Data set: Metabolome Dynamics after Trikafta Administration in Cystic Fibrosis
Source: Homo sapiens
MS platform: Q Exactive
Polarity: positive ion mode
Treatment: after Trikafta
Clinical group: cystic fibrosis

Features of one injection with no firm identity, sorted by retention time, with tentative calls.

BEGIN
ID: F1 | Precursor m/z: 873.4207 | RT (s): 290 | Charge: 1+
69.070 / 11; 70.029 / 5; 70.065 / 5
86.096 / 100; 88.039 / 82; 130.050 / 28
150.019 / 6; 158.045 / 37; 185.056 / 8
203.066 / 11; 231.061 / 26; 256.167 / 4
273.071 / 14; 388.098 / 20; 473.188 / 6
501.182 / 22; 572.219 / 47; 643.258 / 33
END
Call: Fragments with one fitting formula: 158.045 C6H8NO4+, 130.050 C5H8NO3+, 88.039 C3H6NO2+, 86.096 C5H12N+, 70.065 C4H8N+, 70.029 C3H4NO+, 69.070 C5H9+. Often a marker: 86.096 (leucine or isoleucine immonium); isomers are possible.

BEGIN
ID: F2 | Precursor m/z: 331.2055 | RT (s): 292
55.055 / 8 (C4H7+); 56.050 / 11 (C3H6N+); 69.070 / 9 (C5H9+)
79.054 / 9 (C6H7+); 81.070 / 14 (C6H9+); 83.086 / 11 (C6H11+)
87.026 / 10 (C4H7S+); 93.070 / 11 (C7H9+); 95.086 / 21 (C7H11+)
97.011 / 25 (C5H5S+); 137.042 / 12 (C8H9S+); 149.894 / 8
162.803 / 8; 210.185 / 88 (C13H24NO+); 268.173 / 36 (C15H26NOS+ (CH5NO2 lost))
286.183 / 14 (C15H28NO2S+ (CH3NO lost)); 314.179 / 25 (C16H28NO3S+ (NH3 lost)); 331.205 / 100 (precursor)
END
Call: Likely formula C16H30N2O3S ([M+H]+, ion C16H31N2O3S+).

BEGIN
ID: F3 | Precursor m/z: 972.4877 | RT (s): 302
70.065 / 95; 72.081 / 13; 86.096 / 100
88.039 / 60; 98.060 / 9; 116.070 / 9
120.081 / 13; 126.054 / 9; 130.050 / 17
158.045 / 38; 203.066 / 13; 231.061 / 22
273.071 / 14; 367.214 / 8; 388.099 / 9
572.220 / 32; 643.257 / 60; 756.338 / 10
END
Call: Fragments with one fitting formula: 130.050 C5H8NO3+, 120.081 C8H10N+, 116.070 C5H10NO2+, 98.060 C5H8NO+, 88.039 C3H6NO2+, 86.096 C5H12N+, 72.081 C4H10N+, 70.065 C4H8N+. Often a marker: 86.096 (leucine or isoleucine immonium), 70.065 (proline immonium); isomers are possible.

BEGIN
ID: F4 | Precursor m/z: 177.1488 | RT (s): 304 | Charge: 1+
59.049 / 100 (C3H7O+); 91.054 / 7; 94.899 / 11
109.009 / 4; 116.063 / 5; 121.139 / 5
131.085 / 6; 135.926 / 18; 149.023 / 14
153.937 / 16
END
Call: Ion formula probably C9H21O3+.

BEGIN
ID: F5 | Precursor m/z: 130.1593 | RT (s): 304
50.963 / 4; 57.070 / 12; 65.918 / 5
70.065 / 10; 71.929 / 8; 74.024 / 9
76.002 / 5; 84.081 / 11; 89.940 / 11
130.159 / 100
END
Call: Composition C8H20N+; not identified further.

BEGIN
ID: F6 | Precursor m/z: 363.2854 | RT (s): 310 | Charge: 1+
67.054 / 15 (C5H7+); 69.070 / 18 (C5H9+); 76.039 / 60 (C2H6NO2+)
81.070 / 18 (C6H9+); 85.065 / 11 (C5H9O+); 95.085 / 14 (C7H11+)
97.101 / 12 (C7H13+); 99.081 / 11 (C6H11O+); 107.085 / 9 (C8H11+)
109.101 / 17 (C8H13+); 119.085 / 9 (C9H11+); 121.101 / 13 (C9H13+)
189.164 / 18 (C14H21+); 207.173 / 14; 243.195 / 42 (C14H27O3+)
282.207 / 52 (C16H28NO3+ (C2H11NO2 lost)); 300.217 / 100 (C16H30NO4+ (C2H9NO lost)); 318.227 / 26 (C16H32NO5+ (C2H7N lost))
END
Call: Ion formula probably C18H39N2O5+.
Structure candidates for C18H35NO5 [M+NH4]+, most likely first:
O=C(O)CNC(=O)CCCCCCCCC(O)CCCCCCO (in silico): 0.11
none of these: 0.89

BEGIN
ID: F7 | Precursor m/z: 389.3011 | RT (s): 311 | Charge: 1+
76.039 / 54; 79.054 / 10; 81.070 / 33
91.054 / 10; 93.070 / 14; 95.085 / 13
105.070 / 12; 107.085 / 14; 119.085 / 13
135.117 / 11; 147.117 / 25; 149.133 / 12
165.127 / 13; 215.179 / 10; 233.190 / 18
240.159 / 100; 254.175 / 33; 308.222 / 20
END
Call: Fragments with one fitting formula: 149.133 C11H17+, 147.117 C11H15+, 135.117 C10H15+, 119.085 C9H11+, 107.085 C8H11+, 105.070 C8H9+, 95.085 C7H11+, 93.070 C7H9+, 91.054 C7H7+, 81.070 C6H9+, 79.054 C6H7+, 76.039 C2H6NO2+. Ranked ion formulas (unconfirmed): C20H41N2O5+, score 0.08.

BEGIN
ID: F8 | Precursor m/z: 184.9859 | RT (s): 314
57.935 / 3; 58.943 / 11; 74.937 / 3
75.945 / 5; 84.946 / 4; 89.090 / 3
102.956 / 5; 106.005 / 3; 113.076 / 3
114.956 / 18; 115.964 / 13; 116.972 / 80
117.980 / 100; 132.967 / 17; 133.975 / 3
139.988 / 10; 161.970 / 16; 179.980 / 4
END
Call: Likely inorganic or metal-containing ion.
